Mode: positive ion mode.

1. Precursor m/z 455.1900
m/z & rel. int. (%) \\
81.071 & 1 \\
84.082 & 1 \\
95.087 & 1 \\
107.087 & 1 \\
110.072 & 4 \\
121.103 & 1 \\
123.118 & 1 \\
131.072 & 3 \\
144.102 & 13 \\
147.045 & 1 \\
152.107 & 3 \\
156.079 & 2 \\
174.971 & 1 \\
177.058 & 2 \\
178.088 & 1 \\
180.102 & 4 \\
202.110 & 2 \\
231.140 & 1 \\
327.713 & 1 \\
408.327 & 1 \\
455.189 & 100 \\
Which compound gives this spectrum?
Ion formula probably C20H32NaO10+. Another ion of the same compound would help confirm this. RT 3.8 min.

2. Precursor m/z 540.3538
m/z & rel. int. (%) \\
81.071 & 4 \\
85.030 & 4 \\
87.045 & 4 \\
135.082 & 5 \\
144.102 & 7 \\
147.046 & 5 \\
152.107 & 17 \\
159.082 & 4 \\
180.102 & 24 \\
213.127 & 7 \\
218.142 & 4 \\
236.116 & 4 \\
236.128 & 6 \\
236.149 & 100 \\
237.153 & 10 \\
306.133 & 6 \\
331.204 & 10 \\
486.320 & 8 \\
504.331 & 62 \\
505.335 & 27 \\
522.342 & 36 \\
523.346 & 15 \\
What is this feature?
Ion formula probably C29H50NO8+. Estimated probability 0.67. RT 3.8 min.
Fragment ions: m/z 144.102 C7H14NO2+; m/z 152.107 C9H14NO+; m/z 180.102 C10H14NO2+; m/z 213.127 C15H17O+; m/z 236.128 C13H18NO3+; m/z 236.149 C10H22NO5+; m/z 504.331 C29H46NO6+ (loss of 2 H2O); m/z 522.342 C29H48NO7+ (loss of H2O)

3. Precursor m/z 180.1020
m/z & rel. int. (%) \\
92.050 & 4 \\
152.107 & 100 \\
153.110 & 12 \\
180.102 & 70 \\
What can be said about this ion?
[M+H]+ of C10H13NO2; best candidate, uncertain: fusaric acid, CCCCc1ccc(C(=O)O)nc1. Class: Pyridines and derivatives. Estimated probability 0.57. RT 3.8 min.
Structure candidates for C10H13NO2 [M+H]+, most likely first: fusaric acid, CCCCc1ccc(C(=O)O)nc1 (57%); none of these (43%)
Fragment ions: m/z 152.107 C9H14NO+ (loss of CO); m/z 180.102 precursor

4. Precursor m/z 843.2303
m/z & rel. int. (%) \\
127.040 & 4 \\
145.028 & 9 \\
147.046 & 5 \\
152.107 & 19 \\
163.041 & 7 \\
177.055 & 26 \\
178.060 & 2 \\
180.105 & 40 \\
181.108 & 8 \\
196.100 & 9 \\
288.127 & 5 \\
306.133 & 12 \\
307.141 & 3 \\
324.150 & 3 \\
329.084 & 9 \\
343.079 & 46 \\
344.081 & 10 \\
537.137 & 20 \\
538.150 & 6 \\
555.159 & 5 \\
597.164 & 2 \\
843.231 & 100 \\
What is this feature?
Composition C38H44NaO20+; not identified further. This scan alone may not settle the call. RT 3.8 min.

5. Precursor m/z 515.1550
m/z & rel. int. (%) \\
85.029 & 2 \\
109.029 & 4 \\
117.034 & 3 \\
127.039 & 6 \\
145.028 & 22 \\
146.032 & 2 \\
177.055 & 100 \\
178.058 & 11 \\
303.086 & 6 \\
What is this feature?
Ion C26H27O11+, likely [M+H]+ of C26H26O11; structure open. Class: Cinnamic acids and derivatives. Estimated probability 0.71. RT 3.8 min.
Structure candidates for C26H28O12 [M+H-H2O]+, most likely first: COc1cc(C=CC(=O)OC2C(O)C(O)C(O)C(OC(=O)C=Cc3ccc(O)c(OC)c3)C2O)ccc1O (9%); COc1cc(C=CC(=O)OC2C(O)C(O)C(OC(=O)C=Cc3ccc(O)c(OC)c3)C(O)C2O)ccc1O (6%); none of these (85%)
Fragment ions: m/z 109.029 C6H5O2+; m/z 127.039 C6H7O3+; m/z 145.028 C9H5O2+; m/z 177.055 C10H9O3+; m/z 303.086 C16H15O6+

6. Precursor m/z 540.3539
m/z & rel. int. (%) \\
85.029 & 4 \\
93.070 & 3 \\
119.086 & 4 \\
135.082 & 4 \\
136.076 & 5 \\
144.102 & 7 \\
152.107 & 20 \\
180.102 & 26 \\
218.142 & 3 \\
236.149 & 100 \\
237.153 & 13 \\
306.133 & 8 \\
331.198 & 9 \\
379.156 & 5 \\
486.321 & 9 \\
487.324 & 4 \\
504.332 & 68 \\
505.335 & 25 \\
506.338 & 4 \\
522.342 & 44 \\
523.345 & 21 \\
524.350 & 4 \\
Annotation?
Ion formula probably C29H50NO8+. Estimated probability 0.67. RT 3.9 min.
Fragment ions: m/z 85.029 C4H5O2+; m/z 136.076 C8H10NO+; m/z 144.102 C7H14NO2+; m/z 152.107 C9H14NO+; m/z 180.102 C10H14NO2+; m/z 236.149 C10H22NO5+; m/z 486.321 C29H44NO5+ (loss of 3 H2O); m/z 504.332 C29H46NO6+ (loss of 2 H2O); m/z 522.342 C29H48NO7+ (loss of H2O)

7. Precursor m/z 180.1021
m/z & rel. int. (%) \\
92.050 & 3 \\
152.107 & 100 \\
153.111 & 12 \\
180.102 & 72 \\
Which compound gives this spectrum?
[M+H]+ of C10H13NO2; best candidate, uncertain: fusaric acid, CCCCc1ccc(C(=O)O)nc1. Class: Pyridines and derivatives. Estimated probability 0.57. RT 3.9 min.
Structure candidates for C10H13NO2 [M+H]+, most likely first: fusaric acid, CCCCc1ccc(C(=O)O)nc1 (57%); none of these (43%)
Fragment ions: m/z 152.107 C9H14NO+ (loss of CO); m/z 180.102 precursor

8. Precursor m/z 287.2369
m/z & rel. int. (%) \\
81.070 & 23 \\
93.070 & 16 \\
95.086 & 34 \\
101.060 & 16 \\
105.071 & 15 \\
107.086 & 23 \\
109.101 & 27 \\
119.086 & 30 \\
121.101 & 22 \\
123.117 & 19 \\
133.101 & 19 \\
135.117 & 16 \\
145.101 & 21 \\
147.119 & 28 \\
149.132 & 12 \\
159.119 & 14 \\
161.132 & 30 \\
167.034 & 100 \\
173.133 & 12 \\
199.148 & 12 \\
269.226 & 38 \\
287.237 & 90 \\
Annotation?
Composition C20H31O+; not identified further. Estimated probability 1.00. RT 4.1 min.
Structure candidates, most likely first: C=C1CC23CCC1CC2C1(C)CCCC(C)(C=O)C1CC3 as [M+H]+ (6%); Agatholal, C=C1CCC2C(C)(C=O)CCCC2(C)C1CCC(C)=CCO as [M+H-H2O]+ (4%); none of these (90%)
Fragment ions: m/z 81.070 C6H9+; m/z 93.070 C7H9+ (loss of C13H22O); m/z 95.086 C7H11+ (loss of C13H20O); m/z 107.086 C8H11+ (loss of C12H20O); m/z 109.101 C8H13+ (loss of C12H18O); m/z 119.086 C9H11+ (loss of C11H20O); m/z 121.101 C9H13+ (loss of C11H18O); m/z 123.117 C9H15+ (loss of C11H16O); m/z 133.101 C10H13+ (loss of C10H18O); m/z 135.117 C10H15+ (loss of C10H16O); m/z 145.101 C11H13+ (loss of C9H18O); m/z 149.132 C11H17+ (loss of C9H14O); m/z 161.132 C12H17+ (loss of C8H14O); m/z 173.133 C13H17+ (loss of C7H14O); m/z 199.148 C15H19+ (loss of C5H12O); m/z 269.226 C20H29+ (loss of H2O); m/z 287.237 precursor

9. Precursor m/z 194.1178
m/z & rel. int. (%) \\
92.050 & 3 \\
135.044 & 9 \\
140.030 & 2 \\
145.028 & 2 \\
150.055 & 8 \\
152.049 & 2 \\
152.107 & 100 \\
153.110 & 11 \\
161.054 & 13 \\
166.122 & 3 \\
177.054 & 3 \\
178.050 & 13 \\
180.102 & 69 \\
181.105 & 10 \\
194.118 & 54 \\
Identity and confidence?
[M+H]+ of C11H15NO2; best candidate, uncertain: fusaric acid methyl ester, CCCCc1ccc(C(=O)OC)nc1. Class: Pyridines and derivatives. Estimated probability 0.52. RT 4.1 min.
Structure candidates for C11H15NO2 [M+H]+, most likely first: fusaric acid methyl ester, CCCCc1ccc(C(=O)OC)nc1 (52%); none of these (48%)
Fragment ions: m/z 135.044 C8H7O2+ (loss of C3H9N); m/z 150.055 C8H8NO2+ (loss of C3H8); m/z 152.107 C9H14NO+ (loss of C2H2O); m/z 180.102 C10H14NO2+ (loss of CH2); m/z 194.118 precursor

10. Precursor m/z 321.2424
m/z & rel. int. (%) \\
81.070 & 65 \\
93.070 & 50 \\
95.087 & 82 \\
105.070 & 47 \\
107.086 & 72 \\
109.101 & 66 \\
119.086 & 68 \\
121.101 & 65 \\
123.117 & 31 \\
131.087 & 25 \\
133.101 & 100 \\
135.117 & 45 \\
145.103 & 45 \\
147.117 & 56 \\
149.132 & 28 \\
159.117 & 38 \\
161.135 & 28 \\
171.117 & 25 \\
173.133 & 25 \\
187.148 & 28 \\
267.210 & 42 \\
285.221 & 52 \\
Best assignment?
Low-mass fragments fit 173.133 C13H17+, 159.117 C12H15+, 149.132 C11H17+, 147.117 C11H15+, 135.117 C10H15+, 133.101 C10H13+, 123.117 C9H15+, 121.101 C9H13+, 119.086 C9H11+, 109.101 C8H13+, 107.086 C8H11+, 105.070 C8H9+, 93.070 C7H9+, 81.070 C6H9+. No formula scored well. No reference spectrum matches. RT 4.1 min.

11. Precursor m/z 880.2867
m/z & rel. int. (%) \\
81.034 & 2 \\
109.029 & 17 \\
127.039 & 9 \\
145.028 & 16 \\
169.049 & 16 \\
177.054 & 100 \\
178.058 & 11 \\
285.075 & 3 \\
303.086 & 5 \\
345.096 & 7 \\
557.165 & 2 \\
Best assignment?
[M+NH4]+ of C40H46O21; a weak lead is COc1cc(C=CC(=O)OCC2OC(COC(C)=O)(OC3OC(COC(C)=O)C(O)C(OC(C)=O)C3OC(C)=O)C(OC(=O)C=Cc3ccc(O)c(OC)c3)C2O)ccc1O or something close to it. Class: Carboxylic acids and derivatives. Estimated probability 0.53. RT 4.2 min.
Structure candidates for C40H46O21 [M+NH4]+, most likely first: COc1cc(C=CC(=O)OCC2OC(COC(C)=O)(OC3OC(COC(C)=O)C(OC(C)=O)C(O)C3OC(C)=O)C(OC(=O)C=Cc3ccc(O)c(OC)c3)C2O)ccc1O (30%); COc1cc(C=CC(=O)OCC2OC(COC(C)=O)(OC3OC(COC(C)=O)C(O)C(OC(C)=O)C3OC(C)=O)C(OC(=O)C=Cc3ccc(O)c(OC)c3)C2O)ccc1O (19%); COc1cc(C=CC(=O)OCC2OC(COC(C)=O)(OC3OC(COC(C)=O)C(OC(C)=O)C(OC(C)=O)C3O)C(OC(=O)C=Cc3ccc(O)c(OC)c3)C2O)ccc1O (9%); none of these (42%)
Fragment ions: m/z 109.029 C6H5O2+; m/z 127.039 C6H7O3+; m/z 145.028 C9H5O2+; m/z 169.049 C8H9O4+; m/z 177.054 C10H9O3+; m/z 303.086 C16H15O6+; m/z 345.096 C18H17O7+

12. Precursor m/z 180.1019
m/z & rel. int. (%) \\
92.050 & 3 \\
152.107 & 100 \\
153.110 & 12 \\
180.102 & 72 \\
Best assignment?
[M+H]+ of C10H13NO2; best candidate, uncertain: fusaric acid, CCCCc1ccc(C(=O)O)nc1. Class: Pyridines and derivatives. Estimated probability 0.57. RT 4.2 min.
Structure candidates for C10H13NO2 [M+H]+, most likely first: fusaric acid, CCCCc1ccc(C(=O)O)nc1 (57%); none of these (43%)
Fragment ions: m/z 152.107 C9H14NO+ (loss of CO); m/z 180.102 precursor

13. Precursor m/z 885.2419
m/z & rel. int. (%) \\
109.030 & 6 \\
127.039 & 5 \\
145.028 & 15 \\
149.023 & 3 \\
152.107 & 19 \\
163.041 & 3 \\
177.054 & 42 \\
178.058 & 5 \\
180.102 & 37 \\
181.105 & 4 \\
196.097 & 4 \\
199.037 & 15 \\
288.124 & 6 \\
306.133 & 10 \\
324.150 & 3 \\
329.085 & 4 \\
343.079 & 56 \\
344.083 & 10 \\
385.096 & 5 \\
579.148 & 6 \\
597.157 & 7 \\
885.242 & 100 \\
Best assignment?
[M+Na]+ of C40H46O21; a weak lead is COc1cc(C=CC(=O)OCC2OC(COC(C)=O)(OC3OC(COC(C)=O)C(O)C(OC(C)=O)C3OC(C)=O)C(OC(=O)C=Cc3ccc(O)c(OC)c3)C2O)ccc1O or something close to it. Class: Carboxylic acids and derivatives. This scan alone may not settle the call. Estimated probability 0.52. RT 4.3 min.
Structure candidates for C40H46O21 [M+Na]+, most likely first: COc1cc(C=CC(=O)OCC2OC(COC(C)=O)(OC3OC(COC(C)=O)C(OC(C)=O)C(O)C3OC(C)=O)C(OC(=O)C=Cc3ccc(O)c(OC)c3)C2O)ccc1O (30%); COc1cc(C=CC(=O)OCC2OC(COC(C)=O)(OC3OC(COC(C)=O)C(O)C(OC(C)=O)C3OC(C)=O)C(OC(=O)C=Cc3ccc(O)c(OC)c3)C2O)ccc1O (17%); COc1cc(C=CC(=O)OCC2OC(COC(C)=O)(OC3OC(COC(C)=O)C(OC(C)=O)C(OC(C)=O)C3O)C(OC(=O)C=Cc3ccc(O)c(OC)c3)C2O)ccc1O (11%); COc1cc(C=CC(=O)OCC2OC(CO)(OC3OC(COC(C)=O)C(OC(C)=O)C(OC(C)=O)C3OC(C)=O)C(OC(=O)C=Cc3ccc(O)c(OC)c3)C2O)ccc1O (6%); none of these (36%)
Fragment ions: m/z 127.039 C6H7O3+; m/z 145.028 C9H5O2+; m/z 149.023 C8H5O3+; m/z 177.054 C10H9O3+; m/z 199.037 C10H8NaO3+; m/z 329.085 C12H18NaO9+; m/z 343.079 C16H16NaO7+; m/z 385.096 C11H22NaO13+; m/z 579.148 C28H28NaO12+; m/z 597.157 C28H30NaO13+; m/z 885.242 precursor

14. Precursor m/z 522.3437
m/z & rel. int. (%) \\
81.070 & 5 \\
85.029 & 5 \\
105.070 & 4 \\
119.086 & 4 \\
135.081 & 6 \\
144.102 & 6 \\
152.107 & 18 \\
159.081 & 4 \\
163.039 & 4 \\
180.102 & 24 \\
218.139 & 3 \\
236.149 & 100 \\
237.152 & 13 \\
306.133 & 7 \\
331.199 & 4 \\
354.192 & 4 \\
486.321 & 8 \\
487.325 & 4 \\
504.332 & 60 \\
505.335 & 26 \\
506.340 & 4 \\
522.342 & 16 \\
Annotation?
Tentative formulas, best first: C29H48NO7+ 0.89. If C29H48NO7+: peaks explained: 504.332 C29H46NO6+, 486.321 C29H44NO5+, 306.133 C16H20NO5+, 236.149 C10H22NO5+, 180.102 C10H14NO2+, 159.081 C11H11O+, 152.107 C9H14NO+, 144.102 C7H14NO2+, 135.081 C9H11O+, 119.086 C9H11+, 105.070 C8H9+, 85.029 C4H5O2+, 81.070 C6H9+. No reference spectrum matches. RT 4.3 min.

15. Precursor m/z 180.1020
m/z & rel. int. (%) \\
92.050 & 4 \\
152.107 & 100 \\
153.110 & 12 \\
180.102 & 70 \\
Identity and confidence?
[M+H]+ of C10H13NO2; best candidate, uncertain: fusaric acid, CCCCc1ccc(C(=O)O)nc1. Class: Pyridines and derivatives. Estimated probability 0.57. RT 4.3 min.
Structure candidates for C10H13NO2 [M+H]+, most likely first: fusaric acid, CCCCc1ccc(C(=O)O)nc1 (57%); none of these (43%)
Fragment ions: m/z 152.107 C9H14NO+ (loss of CO); m/z 180.102 precursor

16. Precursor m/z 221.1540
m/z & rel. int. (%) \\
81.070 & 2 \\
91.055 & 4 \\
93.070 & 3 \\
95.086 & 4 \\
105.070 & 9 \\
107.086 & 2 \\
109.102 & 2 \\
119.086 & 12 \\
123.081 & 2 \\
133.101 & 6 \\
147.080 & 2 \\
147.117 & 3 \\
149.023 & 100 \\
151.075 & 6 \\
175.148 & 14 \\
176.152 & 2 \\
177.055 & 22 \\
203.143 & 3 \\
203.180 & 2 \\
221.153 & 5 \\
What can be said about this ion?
Ion formula probably C14H21O2+. Much of the strong signal is not assigned to this ion. RT 4.4 min.

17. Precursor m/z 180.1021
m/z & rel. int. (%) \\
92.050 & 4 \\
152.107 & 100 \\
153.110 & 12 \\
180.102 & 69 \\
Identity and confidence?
[M+H]+ of C10H13NO2; best candidate, uncertain: fusaric acid, CCCCc1ccc(C(=O)O)nc1. Class: Pyridines and derivatives. Estimated probability 0.57. RT 4.4 min.
Structure candidates for C10H13NO2 [M+H]+, most likely first: fusaric acid, CCCCc1ccc(C(=O)O)nc1 (57%); none of these (43%)
Fragment ions: m/z 152.107 C9H14NO+ (loss of CO); m/z 180.102 precursor

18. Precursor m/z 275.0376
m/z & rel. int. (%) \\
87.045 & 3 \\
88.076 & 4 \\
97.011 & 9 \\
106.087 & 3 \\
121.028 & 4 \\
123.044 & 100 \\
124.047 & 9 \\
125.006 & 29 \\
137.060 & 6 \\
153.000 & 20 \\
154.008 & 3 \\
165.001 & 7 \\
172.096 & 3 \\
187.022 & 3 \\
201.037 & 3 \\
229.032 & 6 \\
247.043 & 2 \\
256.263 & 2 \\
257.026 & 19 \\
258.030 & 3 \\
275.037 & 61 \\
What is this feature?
Ion C14H11O4S+, likely [M+H]+ of C14H10O4S; structure open. Estimated probability 0.85. RT 4.4 min.
Structure candidates for C14H10O4S [M+H]+, most likely first: Ditropolonylsulfide, O=c1c(O)ccccc1Sc1ccccc(O)c1=O (7%); 4-(4-formyl-2-hydroxyphenyl)sulfanyl-3-hydroxybenzaldehyde, O=Cc1ccc(Sc2ccc(C=O)cc2O)c(O)c1 (3%); none of these (90%)
Fragment ions: m/z 97.011 C5H5S+ (loss of C9H6O4); m/z 123.044 C7H7O2+ (loss of C7H4O2S); m/z 125.006 C6H5OS+ (loss of C8H6O3); m/z 153.000 C7H5O2S+ (loss of C7H6O2); m/z 165.001 C8H5O2S+ (loss of C6H6O2); m/z 229.032 C13H9O2S+ (loss of CH2O2); m/z 257.026 C14H9O3S+ (loss of H2O); m/z 275.037 precursor

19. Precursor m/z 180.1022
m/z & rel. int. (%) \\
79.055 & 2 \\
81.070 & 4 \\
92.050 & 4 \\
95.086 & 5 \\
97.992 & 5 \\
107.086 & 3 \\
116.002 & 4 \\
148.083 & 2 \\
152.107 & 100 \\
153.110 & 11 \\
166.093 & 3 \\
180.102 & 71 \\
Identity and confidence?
[M+H]+ of C10H13NO2; best candidate, uncertain: fusaric acid, CCCCc1ccc(C(=O)O)nc1. Class: Pyridines and derivatives. Estimated probability 0.55. RT 4.7 min.
Structure candidates for C10H13NO2 [M+H]+, most likely first: fusaric acid, CCCCc1ccc(C(=O)O)nc1 (55%); none of these (45%)
Fragment ions: m/z 81.070 C6H9+ (loss of C4H5NO2); m/z 95.086 C7H11+ (loss of C3H3NO2); m/z 152.107 C9H14NO+ (loss of CO); m/z 180.102 precursor

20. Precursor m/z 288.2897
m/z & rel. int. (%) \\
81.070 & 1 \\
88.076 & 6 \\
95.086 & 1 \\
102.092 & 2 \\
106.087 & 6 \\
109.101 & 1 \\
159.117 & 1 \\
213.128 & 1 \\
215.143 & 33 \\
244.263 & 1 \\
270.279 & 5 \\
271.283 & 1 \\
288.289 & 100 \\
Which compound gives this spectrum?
Composition C17H38NO2+; not identified further. RT 4.7 min.

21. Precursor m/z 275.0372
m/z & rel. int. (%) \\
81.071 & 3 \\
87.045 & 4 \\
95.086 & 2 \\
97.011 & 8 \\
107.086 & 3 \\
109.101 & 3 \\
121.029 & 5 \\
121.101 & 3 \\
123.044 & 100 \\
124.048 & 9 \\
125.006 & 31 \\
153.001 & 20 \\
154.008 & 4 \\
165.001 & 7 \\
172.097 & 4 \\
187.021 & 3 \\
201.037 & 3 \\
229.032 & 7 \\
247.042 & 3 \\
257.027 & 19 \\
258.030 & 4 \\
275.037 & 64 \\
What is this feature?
Ion C14H11O4S+, likely [M+H]+ of C14H10O4S; structure open. Estimated probability 0.85. RT 4.7 min.
Structure candidates for C14H10O4S [M+H]+, most likely first: Ditropolonylsulfide, O=c1c(O)ccccc1Sc1ccccc(O)c1=O (7%); 4-(4-formyl-2-hydroxyphenyl)sulfanyl-3-hydroxybenzaldehyde, O=Cc1ccc(Sc2ccc(C=O)cc2O)c(O)c1 (3%); none of these (90%)
Fragment ions: m/z 97.011 C5H5S+ (loss of C9H6O4); m/z 121.029 C7H5O2+ (loss of C7H6O2S); m/z 123.044 C7H7O2+ (loss of C7H4O2S); m/z 125.006 C6H5OS+ (loss of C8H6O3); m/z 153.001 C7H5O2S+ (loss of C7H6O2); m/z 165.001 C8H5O2S+ (loss of C6H6O2); m/z 229.032 C13H9O2S+ (loss of CH2O2); m/z 257.027 C14H9O3S+ (loss of H2O); m/z 275.037 precursor

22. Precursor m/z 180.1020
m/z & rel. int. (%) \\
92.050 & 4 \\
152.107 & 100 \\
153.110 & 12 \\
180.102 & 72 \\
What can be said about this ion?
[M+H]+ of C10H13NO2; best candidate, uncertain: fusaric acid, CCCCc1ccc(C(=O)O)nc1. Class: Pyridines and derivatives. Estimated probability 0.57. RT 4.7 min.
Structure candidates for C10H13NO2 [M+H]+, most likely first: fusaric acid, CCCCc1ccc(C(=O)O)nc1 (57%); none of these (43%)
Fragment ions: m/z 152.107 C9H14NO+ (loss of CO); m/z 180.102 precursor

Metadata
Organism: Zea mays
MS platform: Q-Exactive
Study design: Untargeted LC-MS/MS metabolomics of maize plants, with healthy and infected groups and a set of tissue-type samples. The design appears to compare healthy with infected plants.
Method: Q-Exactive LC-MS/MS
Health: infected
Study: 3D-Maize I
